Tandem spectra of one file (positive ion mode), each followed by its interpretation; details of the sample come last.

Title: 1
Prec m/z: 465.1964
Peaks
339.1156 = 6 <C15H19N2O7+>, 323.1564 = 6 <C11H23N4O7+>, 279.1349 = 9
267.0639 = 6 <C11H11N2O6+>, 253.1149 = 6 <C7H17N4O6+>, 227.1082 = 6 <C15H15O2+>
195.1085 = 6 <C5H15N4O4+>, 187.0992 = 6, 187.0724 = 14 <C7H11N2O4+>
159.0752 = 18 <C6H11N2O3+>, 156.0774 = 6 <C6H10N3O2+>, 147.0709 = 6
142.0518 = 12 <C6H8NO3+>, 137.0789 = 13, 136.0758 = 100 <C8H10NO+>
129.1053 = 9, 120.0811 = 6 <C8H10N+>, 117.0763 = 6
116.0715 = 32 <C5H10NO2+>, 110.0710 = 8 <C5H8N3+>, 102.0543 = 10 <C4H8NO2+>
91.0543 = 6 <C7H7+>
Assignment: Likely formula C21H28N4O8 ([M+H]+, ion C21H29N4O8+). This scan alone may not settle the call. Observed at 2.1 min.

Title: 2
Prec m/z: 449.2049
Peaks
348.1823 = 26 <C16H30NO5S+>, 247.1122 = 45 <C10H19N2O3S+>, 229.1555 = 27 <C11H21N2O3+>
214.0984 = 25 <C12H12N3O+>, 203.1013 = 73 <C8H15N2O4+>, 199.1045 = 23 <C4H15N4O5+>
187.1058 = 26 <C8H15N2O3+>, 185.0909 = 100 <C8H13N2O3+>, 175.1062 = 79 <C7H15N2O3+>
159.0729 = 24, 157.0962 = 54 <C7H13N2O2+>, 142.0899 = 24
141.0652 = 45 <C6H9N2O2+>, 134.0606 = 25 <C8H8NO+>, 130.0853 = 46 <C6H12NO2+>
130.0490 = 38 <C5H8NO3+>, 122.0682 = 50, 116.0709 = 77 <C5H10NO2+>
112.0733 = 55, 110.0748 = 33, 104.0517 = 58 <C4H10NS+>
84.0797 = 28 <C5H10N+>
Assignment: Best ion formula, uncertain: C18H33N4O7S+. Observed at 2.1 min.
Candidates for C18H32N4O7S [M+H]+, with the chance of each: CSCCC(NC(=O)C(NC(=O)C(N)C(C)O)C(C)O)C(=O)N1CCCC1C(=O)O (20%); not listed (80%)

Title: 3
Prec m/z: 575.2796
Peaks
575.2795 = 44 <C27H39N6O8+ (precursor)>, 429.2125 = 27, 428.2100 = 100
331.1595 = 73, 268.0933 = 13 <C11H14N3O5+>, 246.1308 = 13
245.1262 = 68, 244.1275 = 26, 234.1082 = 15 <C8H16N3O5+>
226.1185 = 36 <C10H16N3O3+>, 218.1370 = 14, 217.1326 = 81 <C13H17N2O+>
217.0819 = 27, 216.0955 = 30, 201.1243 = 14 <C9H17N2O3+>
199.1078 = 16 <C9H15N2O3+>, 195.1116 = 23, 187.1074 = 33 <C8H15N2O3+>
147.0744 = 17, 126.0581 = 15, 120.0812 = 45 <C8H10N+>
115.0867 = 16 <C5H11N2O+>
Assignment: [M+H]+ of C27H38N6O8; probably NC(=O)CCC(NC(=O)C1CCCN1C(=O)C1CCCN1C(=O)C(N)Cc1ccccc1)C(=O)NC(CO)C(=O)O or a near isomer. Class: Polypeptides. Observed at 2.2 min.
Candidates for C27H38N6O8 [M+H]+, with the chance of each: NC(=O)CCC(NC(=O)C1CCCN1C(=O)C1CCCN1C(=O)C(N)Cc1ccccc1)C(=O)NC(CO)C(=O)O (73%); not listed (27%)

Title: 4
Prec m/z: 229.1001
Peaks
200.1045 = 5, 191.0759 = 7, 190.0716 = 6
182.0984 = 13, 181.0971 = 65 <C9H13N2O2+ (CH4S lost)>, 157.0739 = 7
154.1057 = 6, 153.1023 = 25 <C8H13N2O+ (C2H4OS lost)>, 140.0784 = 6
140.0549 = 6 <C7H10NS+ (C3H7NO2 lost)>, 126.0743 = 8, 125.0709 = 100 <C6H9N2O+>
124.1230 = 6, 114.9872 = 5, 110.0727 = 6
107.0798 = 7 <C3H11N2O2+>, 107.0202 = 6, 98.9845 = 5
95.0513 = 7, 86.0947 = 5 <C5H12N+>, 84.0925 = 6
84.0453 = 9 <C4H6NO+>
Assignment: Best ion formula, uncertain: C10H17N2O2S+. Observed at 2.2 min.
Candidates for C10H16N2O2S [M+H]+, with the chance of each: cyclo(methionylpropyl), CSCCC1NC(=O)C2CCCN2C1=O (38%); not listed (62%)

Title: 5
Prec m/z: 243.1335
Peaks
197.1276 = 66 <C10H17N2O2+ (CH2O2 lost)>, 195.0545 = 20, 175.0875 = 19 <C10H11N2O+ (CH8O3 lost)>
169.1350 = 17 <C9H17N2O+ (C2H2O3 lost)>, 167.0699 = 14 <C9H11O3+ (C2H8N2O lost)>, 161.0044 = 15
154.0766 = 26, 141.0993 = 17, 130.0669 = 50 <C9H8N+>
129.0658 = 29 <C5H9N2O2+>, 120.0808 = 100 <C8H10N+>, 110.0682 = 15
102.0910 = 94 <C5H12NO+>, 102.0550 = 18 <C4H8NO2+>, 101.0719 = 14 <C4H9N2O+>
98.0598 = 15 <C5H8NO+>, 95.0862 = 18 <C7H11+>, 87.1019 = 16
86.0974 = 67 <C5H12N+>, 85.0511 = 16, 84.0814 = 47 <C5H10N+>
84.0455 = 91 <C4H6NO+>
Assignment: Best ion formula, uncertain: C11H19N2O4+. Observed at 2.2 min.

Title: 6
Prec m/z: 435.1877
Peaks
433.2370 = 21, 321.1190 = 48 <C14H17N4O5+>, 303.1101 = 47
293.1254 = 100, 275.1126 = 55, 257.1064 = 44
247.1194 = 28, 235.0435 = 21, 229.1082 = 61
225.0660 = 51 <C13H9N2O2+>, 207.0544 = 51 <C13H7N2O+>, 197.1300 = 19 <C10H17N2O2+>
190.0485 = 19, 189.0433 = 82, 179.0561 = 23
171.0331 = 86, 161.0476 = 92, 153.0207 = 39
146.0599 = 20 <C9H8NO+>, 143.0373 = 86, 129.1023 = 18 <C6H13N2O+>
86.0977 = 20 <C5H12N+>
Assignment: Best ion formula, uncertain: C20H27N4O7+. Another ion of the same compound would help confirm this. Observed at 2.2 min.

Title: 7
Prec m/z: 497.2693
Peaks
331.1566 = 3, 269.1676 = 3, 259.1116 = 4
250.1546 = 4 <C13H20N3O2+>, 244.1271 = 4, 240.1665 = 3
240.0998 = 4, 231.1146 = 13, 230.1129 = 100 <C9H16N3O4+>
222.1613 = 3, 214.0854 = 3, 213.0861 = 13
212.1020 = 4, 211.1428 = 3, 183.1451 = 3
159.0777 = 3, 156.0843 = 6, 155.0815 = 43 <C7H11N2O2+>
133.0611 = 7 <C4H9N2O3+>, 128.0890 = 4, 127.0855 = 22
116.0722 = 3
Assignment: Tentatively CCC(C)C(NC(=O)C1CCCN1C(=O)CN)C(=O)N1CCCC1C(=O)NC(CC(N)=O)C(=O)O or a related isomer (C22H36N6O7, [M+H]+). Observed at 2.3 min.
Candidates for C22H36N6O7 [M+H]+, with the chance of each: CCC(C)C(NC(=O)C1CCCN1C(=O)CN)C(=O)N1CCCC1C(=O)NC(CC(N)=O)C(=O)O (30%); CC(C)CC(NC(=O)C1CCCN1C(=O)CN)C(=O)N1CCCC1C(=O)NC(CC(N)=O)C(=O)O (in silico) (10%); not listed (60%)

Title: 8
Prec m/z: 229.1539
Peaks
193.1395 = 12, 183.0675 = 12, 182.1016 = 16
181.0962 = 49 <C9H13N2O2+ (C2H8O lost)>, 169.0850 = 13, 168.0829 = 36
167.0762 = 14, 158.0980 = 73 <C11H12N+ (H9NO3 lost)>, 156.0784 = 17
154.1068 = 15, 154.0632 = 14, 153.1013 = 42 <C8H13N2O+ (C3H8O2 lost)>
144.0788 = 12, 143.0741 = 35, 130.0638 = 24 <C9H8N+ (C2H13NO3 lost)>
129.1061 = 11, 125.0703 = 100 <C6H9N2O+>, 118.0637 = 16 <C8H8N+>
108.0467 = 17, 96.0539 = 12, 84.0458 = 13 <C4H6NO+>
79.0554 = 11 <C6H7+>
Assignment: Best ion formula, uncertain: C11H21N2O3+. This scan alone may not settle the call. Observed at 2.3 min.

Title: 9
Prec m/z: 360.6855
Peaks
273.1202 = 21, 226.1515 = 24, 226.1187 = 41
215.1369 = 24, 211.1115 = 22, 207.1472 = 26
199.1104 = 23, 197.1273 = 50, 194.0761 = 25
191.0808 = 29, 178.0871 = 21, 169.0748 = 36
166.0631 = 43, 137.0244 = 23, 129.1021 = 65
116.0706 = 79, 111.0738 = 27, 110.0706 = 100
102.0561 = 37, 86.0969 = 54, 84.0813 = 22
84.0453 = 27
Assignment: Fragments with one fitting formula: 116.0706 C5H10NO2+, 102.0561 C4H8NO2+, 86.0969 C5H12N+, 84.0813 C5H10N+, 84.0453 C4H6NO+. Possible markers: 86.0969 (leucine or isoleucine immonium), 84.0813 (lysine or pipecolate immonium), 84.0453 (glutamate or glutamine fragment). Observed at 2.3 min.

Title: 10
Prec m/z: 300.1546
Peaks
253.0860 = 12, 234.1220 = 12 <C12H16N3O2+ (CH6O3 lost)>, 212.0805 = 13 <C12H10N3O+ (CH12O4 lost)>
211.1078 = 73 <C10H15N2O3+ (C3H7NO2 lost)>, 201.1243 = 13 <C9H17N2O3+ (C4H5NO2 lost)>, 169.0985 = 69 <C8H13N2O2+>
159.0916 = 16 <C10H11N2+>, 143.1118 = 17, 142.1049 = 17
141.1026 = 100 <C7H13N2O+>, 139.0851 = 23 <C7H11N2O+>, 130.0668 = 27 <C9H8N+>
129.1022 = 21 <C6H13N2O+>, 120.0513 = 12, 116.0722 = 14 <C5H10NO2+>
113.1052 = 52, 113.0351 = 31 <C4H5N2O2+>, 110.0716 = 28 <C5H8N3+>
86.0964 = 32 <C5H12N+>, 85.0397 = 26 <C3H5N2O+>, 84.0809 = 39 <C5H10N+>
84.0439 = 15 <C4H6NO+>
Assignment: Best ion formula, uncertain: C13H22N3O5+. Class: Carboxylic acids and derivatives. This scan alone may not settle the call. Observed at 2.3 min.

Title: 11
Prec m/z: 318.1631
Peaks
301.1710 = 21, 300.1690 = 100, 255.1123 = 24
244.1633 = 38 <C11H22N3O3+ (C2H2O3 lost)>, 228.1190 = 11, 227.1170 = 51
217.1322 = 18, 203.1169 = 15 <C12H15N2O+>, 199.1158 = 16
181.0970 = 17 <C9H13N2O2+>, 153.1017 = 34 <C8H13N2O+>, 147.1129 = 12 <C6H15N2O2+>
146.0616 = 15 <C9H8NO+>, 142.0869 = 16 <C7H12NO2+>, 136.0760 = 11 <C8H10NO+>
130.0851 = 16 <C6H12NO2+>, 130.0643 = 37 <C9H8N+>, 129.1029 = 16 <C6H13N2O+>
125.0697 = 34 <C6H9N2O+>, 120.0805 = 23 <C8H10N+>, 110.0715 = 17 <C5H8N3+>
84.0820 = 12 <C5H10N+>
Assignment: Best ion formula, uncertain: C13H24N3O6+. This scan alone may not settle the call. Observed at 2.4 min.

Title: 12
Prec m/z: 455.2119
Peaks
292.1299 = 4, 281.1120 = 5, 246.1180 = 6
245.1122 = 64, 230.1117 = 4 <C9H16N3O4+>, 216.1430 = 10
215.1385 = 100 <C10H19N2O3+>, 213.0855 = 8, 211.1434 = 6 <C11H19N2O2+>
209.1273 = 6 <C11H17N2O2+>, 209.0901 = 5, 195.0751 = 8 <C9H11N2O3+>
185.1654 = 9 <C10H21N2O+>, 181.1340 = 9 <C10H17N2O+>, 169.1334 = 8 <C9H17N2O+>
167.0814 = 9 <C8H11N2O2+>, 153.1372 = 12 <C9H17N2+>, 129.1023 = 4 <C6H13N2O+>
129.0674 = 4 <C5H9N2O2+>, 102.0548 = 7 <C4H8NO2+>, 86.0973 = 5 <C5H12N+>
84.0459 = 8 <C4H6NO+>
Assignment: Likely formula C20H30N4O8 ([M+H]+, ion C20H31N4O8+). Observed at 2.4 min.
Candidates for C20H30N4O8 [M+H]+, with the chance of each: CC(C)C(NC(=O)C1CCCN1C(=O)C(CCC(=O)O)NC(=O)C1CCC(=O)N1)C(=O)O (in silico) (16%); not listed (84%)

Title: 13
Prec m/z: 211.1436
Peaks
211.1447 = 100 <C11H19N2O2+ (precursor)>, 193.0760 = 17, 183.1496 = 48 <C10H19N2O+ (CO lost)>
157.0855 = 21, 156.1407 = 15, 155.0869 = 15
154.0734 = 32, 153.0664 = 14 <C7H9N2O2+ (C4H10 lost)>, 139.0593 = 15
138.1263 = 62 <C9H16N+ (C2H3NO2 lost)>, 135.0915 = 15 <C8H11N2+ (C3H8O2 lost)>, 127.0860 = 21 <C6H11N2O+ (C5H8O lost)>
118.0646 = 15 <C8H8N+ (C3H11NO2 lost)>, 111.0237 = 14, 110.0728 = 28
107.0611 = 16 <C6H7N2+>, 104.9982 = 15, 104.0492 = 24 <C7H6N+>
98.0595 = 61 <C5H8NO+>, 93.0581 = 15, 84.0822 = 28 <C5H10N+>
82.0652 = 16 <C5H8N+>
Assignment: Tentatively Cyclo(proline-leucine), CC(C)CC1NC(=O)C2CCCN2C1=O or a related isomer (C11H18N2O2, [M+H]+). Observed at 2.4 min.
Candidates for C11H18N2O2 [M+H]+, with the chance of each: Cyclo(proline-leucine), CC(C)CC1NC(=O)C2CCCN2C1=O (57%); not listed (43%)

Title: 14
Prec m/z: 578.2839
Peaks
514.2850 = 16, 428.2105 = 15, 376.1880 = 33
358.1781 = 11, 350.1347 = 22, 332.1258 = 19
331.1589 = 9, 312.1900 = 25, 268.1286 = 16 <C12H18N3O4+>
267.1340 = 10 <C13H19N2O4+>, 259.0732 = 13, 245.0947 = 8
230.1577 = 12, 229.1542 = 100 <C11H21N2O3+>, 217.1324 = 14 <C13H17N2O+>
203.1033 = 14 <C8H15N2O4+>, 185.0916 = 24 <C8H13N2O3+>, 181.0957 = 11
175.1080 = 8 <C7H15N2O3+>, 167.0814 = 11 <C8H11N2O2+>, 155.0818 = 7 <C7H11N2O2+>
120.0809 = 8 <C8H10N+>
Assignment: Likely formula C24H43N5O9S ([M+H]+, ion C24H44N5O9S+). Observed at 2.4 min.

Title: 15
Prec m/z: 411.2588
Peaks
312.1903 = 4, 281.0965 = 3, 229.1524 = 3
215.1384 = 5 <C10H19N2O3+>, 214.1256 = 15, 213.1231 = 100 <C10H17N2O3+>
213.0847 = 3, 199.1436 = 4 <C10H19N2O2+>, 197.1256 = 3
185.1268 = 3, 181.0952 = 3, 172.1517 = 2
171.1489 = 12 <C9H19N2O+>, 169.1356 = 3, 162.0409 = 5 <C5H8NO5+>
157.0957 = 5 <C7H13N2O2+>, 156.0762 = 2, 136.0615 = 4 <C4H10NO4+>
129.1005 = 4, 116.0711 = 24 <C5H10NO2+>, 110.0711 = 5 <C5H8N3+>
84.0819 = 3
Assignment: [M+H]+ of C20H34N4O5; probably CC(C)C(N)C(=O)NC(C(=O)N1CCCC1C(=O)N1CCCC1C(=O)O)C(C)C or a near isomer. Observed at 2.4 min.
Candidates for C20H34N4O5 [M+H]+, with the chance of each: CC(C)C(N)C(=O)NC(C(=O)N1CCCC1C(=O)N1CCCC1C(=O)O)C(C)C (74%); not listed (26%)

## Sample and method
Source given for the study: environmental samples
Instrument: maXis
Preparation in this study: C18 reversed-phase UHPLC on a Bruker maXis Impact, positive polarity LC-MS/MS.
Setting: cave
Material: bacterial isolate
Data set: Cave Bacteria Metabolic Profiling
